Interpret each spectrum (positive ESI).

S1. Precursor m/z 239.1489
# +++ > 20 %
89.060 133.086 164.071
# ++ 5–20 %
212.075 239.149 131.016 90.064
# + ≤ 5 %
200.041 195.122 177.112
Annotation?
Low-mass fragments fit 133.086 C6H13O3+, 89.060 C4H9O2+. Often a marker: 133.086 (polyethylene glycol unit), 89.060 (polyethylene glycol unit); isomers are possible. Elutes at 1145 s.

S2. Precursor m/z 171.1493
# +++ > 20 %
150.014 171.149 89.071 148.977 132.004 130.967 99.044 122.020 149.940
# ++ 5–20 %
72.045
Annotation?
Low-mass fragments fit 89.071 C3H9N2O+, 72.045 C3H6NO+. Elutes at 1146 s.

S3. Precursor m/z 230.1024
# +++ > 20 %
230.102 [C10H16NO5+ precursor]
# ++ 5–20 %
212.092 [C10H14NO4+] 202.107 [C9H16NO4+]
# + ≤ 5 %
144.066 [C6H10NO3+] 98.060 [C5H8NO+] 213.094 184.096 [C9H14NO3+] 126.055 [C6H8NO2+] 70.066 [C4H8N+] 59.049 [C3H7O+]
Which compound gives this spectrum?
Ion formula probably C10H16NO5+. Elutes at 1146 s.

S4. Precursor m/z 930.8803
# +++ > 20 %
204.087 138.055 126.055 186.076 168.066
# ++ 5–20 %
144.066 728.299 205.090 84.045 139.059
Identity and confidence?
Low-mass fragments fit 168.066 C8H10NO3+, 144.066 C6H10NO3+, 138.055 C7H8NO2+, 126.055 C6H8NO2+, 84.045 C4H6NO+. Elutes at 1153 s.

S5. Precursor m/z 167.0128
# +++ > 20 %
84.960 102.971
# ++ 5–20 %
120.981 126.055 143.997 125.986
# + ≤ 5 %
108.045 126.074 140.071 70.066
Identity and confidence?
Reads as calcium adduct ion (CaC5H7N2O2+). Elutes at 1153 s.

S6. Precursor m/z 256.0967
# +++ > 20 %
228.102 [C14H14NO2+] 182.096 [C13H12N+] 210.091 [C14H12NO+] 229.105
# ++ 5–20 %
183.100 211.095 212.092 192.066 [C10H10NO3+]
# + ≤ 5 %
165.070 [C13H9+] 256.096 [C15H14NO3+ precursor]
Identity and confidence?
Ion formula probably C15H14NO3+. Elutes at 1154 s.

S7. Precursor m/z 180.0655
# +++ > 20 %
152.071 [C8H10NO2+] 108.045 [C6H6NO+] 180.066 [C9H10NO3+ precursor] 134.060 [C8H8NO+]
# ++ 5–20 %
105.034 [C7H5O+] 153.074 106.066 [C7H8N+] 109.048 162.091
# + ≤ 5 %
56.966
Annotation?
C9H10NO3+; most likely C9H9NO3 as [M+H]+. No structure assigned. Elutes at 1154 s.

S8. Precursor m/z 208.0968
# +++ > 20 %
162.091 [C10H12NO+] 134.096 [C9H12N+] 208.097 [C11H14NO3+ precursor] 180.102 [C10H14NO2+] 143.997 190.086 [C11H12NO2+]
# ++ 5–20 %
84.960 163.095 125.986 182.081 [C9H12NO3+]
Annotation?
C11H14NO3+; most likely C11H13NO3 as [M+H]+. No structure assigned. Elutes at 1155 s.

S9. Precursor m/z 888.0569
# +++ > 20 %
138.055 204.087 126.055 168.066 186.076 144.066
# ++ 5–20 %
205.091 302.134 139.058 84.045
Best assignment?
Low-mass fragments fit 168.066 C8H10NO3+, 144.066 C6H10NO3+, 138.055 C7H8NO2+, 126.055 C6H8NO2+, 84.045 C4H6NO+. Elutes at 1161 s.

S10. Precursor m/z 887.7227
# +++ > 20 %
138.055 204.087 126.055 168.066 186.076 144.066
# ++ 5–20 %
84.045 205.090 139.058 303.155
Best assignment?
Low-mass fragments fit 168.066 C8H10NO3+, 144.066 C6H10NO3+, 138.055 C7H8NO2+, 126.055 C6H8NO2+, 84.045 C4H6NO+. Elutes at 1161 s.

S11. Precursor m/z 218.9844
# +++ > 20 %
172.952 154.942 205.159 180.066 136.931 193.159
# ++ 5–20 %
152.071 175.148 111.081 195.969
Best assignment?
Unknown. Elutes at 1166 s.

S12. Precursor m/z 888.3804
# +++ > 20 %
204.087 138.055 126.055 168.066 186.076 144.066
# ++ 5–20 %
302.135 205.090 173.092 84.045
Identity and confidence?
Low-mass fragments fit 173.092 C7H13N2O3+, 168.066 C8H10NO3+, 144.066 C6H10NO3+, 138.055 C7H8NO2+, 126.055 C6H8NO2+, 84.045 C4H6NO+. Elutes at 1171 s.

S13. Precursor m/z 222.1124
# +++ > 20 %
194.118 [C11H16NO2+] 138.055 [C7H8NO2+] 148.112 [C10H14N+] 110.060 [C6H8NO+] 82.066 [C5H8N+] 222.112 [C12H16NO3+ precursor] 176.107 [C11H14NO+]
# ++ 5–20 %
113.060 [C6H9O2+] 199.997 195.121
What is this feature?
C12H16NO3+; most likely C12H15NO3 as [M+H]+. No structure assigned. Elutes at 1175 s.

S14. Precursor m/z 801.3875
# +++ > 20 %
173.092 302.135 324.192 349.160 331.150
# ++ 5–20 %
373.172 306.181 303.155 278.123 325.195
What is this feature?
Low-mass fragments fit 173.092 C7H13N2O3+. Elutes at 1179 s.

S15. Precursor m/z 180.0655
# +++ > 20 %
152.071 [C8H10NO2+] 108.045 [C6H6NO+] 180.066 [C9H10NO3+ precursor] 134.060 [C8H8NO+]
# ++ 5–20 %
105.034 [C7H5O+] 153.074 109.048 106.066 [C7H8N+] 97.992
# + ≤ 5 %
136.076 [C8H10NO+]
Identity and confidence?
C9H10NO3+; most likely C9H9NO3 as [M+H]+. No structure assigned. Elutes at 1181 s.

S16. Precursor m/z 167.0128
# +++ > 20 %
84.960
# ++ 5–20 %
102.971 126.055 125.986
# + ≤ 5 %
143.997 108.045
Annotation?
Reads as calcium adduct ion (CaC5H7N2O2+). Elutes at 1183 s.

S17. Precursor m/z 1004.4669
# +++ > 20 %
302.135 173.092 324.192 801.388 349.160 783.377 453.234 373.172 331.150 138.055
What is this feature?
Low-mass fragments fit 173.092 C7H13N2O3+, 138.055 C7H8NO2+. Elutes at 1185 s.

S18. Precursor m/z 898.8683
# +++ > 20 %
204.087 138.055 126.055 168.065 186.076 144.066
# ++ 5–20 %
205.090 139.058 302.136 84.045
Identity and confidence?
Low-mass fragments fit 144.066 C6H10NO3+, 138.055 C7H8NO2+, 126.055 C6H8NO2+, 84.045 C4H6NO+. Elutes at 1185 s.

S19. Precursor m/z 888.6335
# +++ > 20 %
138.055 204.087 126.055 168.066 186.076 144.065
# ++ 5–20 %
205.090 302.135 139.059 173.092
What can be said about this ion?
Low-mass fragments fit 173.092 C7H13N2O3+, 168.066 C8H10NO3+, 144.065 C6H10NO3+, 138.055 C7H8NO2+, 126.055 C6H8NO2+. Elutes at 1186 s.

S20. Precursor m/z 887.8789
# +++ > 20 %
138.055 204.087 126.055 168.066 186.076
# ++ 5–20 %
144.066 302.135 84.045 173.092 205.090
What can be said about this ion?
Low-mass fragments fit 173.092 C7H13N2O3+, 168.066 C8H10NO3+, 144.066 C6H10NO3+, 138.055 C7H8NO2+, 126.055 C6H8NO2+, 84.045 C4H6NO+. Elutes at 1187 s.

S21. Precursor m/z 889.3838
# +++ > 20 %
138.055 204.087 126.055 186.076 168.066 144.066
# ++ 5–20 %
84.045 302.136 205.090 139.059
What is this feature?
Low-mass fragments fit 168.066 C8H10NO3+, 144.066 C6H10NO3+, 138.055 C7H8NO2+, 126.055 C6H8NO2+, 84.045 C4H6NO+. Elutes at 1188 s.

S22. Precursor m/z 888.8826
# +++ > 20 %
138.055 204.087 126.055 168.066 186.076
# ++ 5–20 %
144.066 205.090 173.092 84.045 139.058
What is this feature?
Low-mass fragments fit 173.092 C7H13N2O3+, 168.066 C8H10NO3+, 144.066 C6H10NO3+, 138.055 C7H8NO2+, 126.055 C6H8NO2+, 84.045 C4H6NO+. Elutes at 1188 s.

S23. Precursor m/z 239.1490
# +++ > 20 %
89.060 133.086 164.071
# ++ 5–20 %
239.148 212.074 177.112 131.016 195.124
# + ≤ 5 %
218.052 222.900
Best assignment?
Low-mass fragments fit 133.086 C6H13O3+, 89.060 C4H9O2+. Often a marker: 133.086 (polyethylene glycol unit), 89.060 (polyethylene glycol unit); isomers are possible. Elutes at 1190 s.

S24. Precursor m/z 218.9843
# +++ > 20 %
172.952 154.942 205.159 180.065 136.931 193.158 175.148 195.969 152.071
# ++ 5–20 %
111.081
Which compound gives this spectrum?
No confident match or formula. Elutes at 1190 s.

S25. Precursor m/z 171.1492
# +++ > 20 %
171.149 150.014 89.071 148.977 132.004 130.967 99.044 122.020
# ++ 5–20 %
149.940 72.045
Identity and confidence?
Low-mass fragments fit 89.071 C3H9N2O+, 72.045 C3H6NO+. Elutes at 1191 s.

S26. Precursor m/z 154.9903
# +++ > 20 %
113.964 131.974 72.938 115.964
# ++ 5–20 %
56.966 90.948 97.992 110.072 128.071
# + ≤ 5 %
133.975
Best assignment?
No confident match or formula. Elutes at 1191 s.

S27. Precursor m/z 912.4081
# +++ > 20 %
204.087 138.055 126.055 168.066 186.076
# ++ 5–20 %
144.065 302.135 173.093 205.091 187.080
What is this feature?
Low-mass fragments fit 168.066 C8H10NO3+, 144.065 C6H10NO3+, 138.055 C7H8NO2+, 126.055 C6H8NO2+. Elutes at 1192 s.

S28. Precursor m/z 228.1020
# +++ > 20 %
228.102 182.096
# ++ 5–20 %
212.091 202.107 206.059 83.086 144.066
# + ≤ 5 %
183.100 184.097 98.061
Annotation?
C14H14NO2+; most likely C14H13NO2 as [M+H]+. No structure assigned. Elutes at 1195 s.

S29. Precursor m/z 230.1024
# +++ > 20 %
230.102 [C10H16NO5+ precursor]
# ++ 5–20 %
212.091 [C10H14NO4+] 202.107 [C9H16NO4+]
# + ≤ 5 %
213.095 98.061 [C5H8NO+] 184.097 [C9H14NO3+] 144.065 [C6H10NO3+] 174.127 109.029 [C6H5O2+]
Identity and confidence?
Ion formula probably C10H16NO5+. Elutes at 1196 s.

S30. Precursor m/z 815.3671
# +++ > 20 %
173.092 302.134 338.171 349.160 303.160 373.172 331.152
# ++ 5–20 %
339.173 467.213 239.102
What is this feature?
Low-mass fragments fit 173.092 C7H13N2O3+. Elutes at 1199 s.

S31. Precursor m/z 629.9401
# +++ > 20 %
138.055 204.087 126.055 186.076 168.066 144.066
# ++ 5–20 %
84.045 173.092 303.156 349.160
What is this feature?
Low-mass fragments fit 173.092 C7H13N2O3+, 168.066 C8H10NO3+, 144.066 C6H10NO3+, 138.055 C7H8NO2+, 126.055 C6H8NO2+, 84.045 C4H6NO+. Elutes at 1202 s.

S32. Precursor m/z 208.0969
# +++ > 20 %
162.091 [C10H12NO+] 134.097 [C9H12N+] 84.960 180.102 [C10H14NO2+] 208.097 [C11H14NO3+ precursor] 125.987 190.086 [C11H12NO2+] 143.997
# ++ 5–20 %
163.095 182.081 [C9H12NO3+]
What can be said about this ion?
C11H14NO3+; most likely C11H13NO3 as [M+H]+. No structure assigned. Elutes at 1206 s.

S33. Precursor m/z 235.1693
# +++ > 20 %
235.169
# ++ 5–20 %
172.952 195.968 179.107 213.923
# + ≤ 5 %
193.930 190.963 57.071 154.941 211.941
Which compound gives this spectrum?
Low-mass fragments fit 57.071 C4H9+. Elutes at 1209 s.

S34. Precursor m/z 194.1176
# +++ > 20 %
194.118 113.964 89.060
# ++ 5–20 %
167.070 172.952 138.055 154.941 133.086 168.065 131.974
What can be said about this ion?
Ion formula probably C11H16NO2+. Elutes at 1210 s.

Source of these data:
Sample origin: Clostridium difficile
Instrument: UHPLC dionex 3000- qExactive Focus
Material: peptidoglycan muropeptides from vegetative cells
Medium: sporulation medium
Time: 6 h exponential growth
Genotype: csfV ΔpgdA ΔpgdB triple mutant
Strain: 630Δerm
Title: 2020 LCMS CdifficilePGs deacetylation
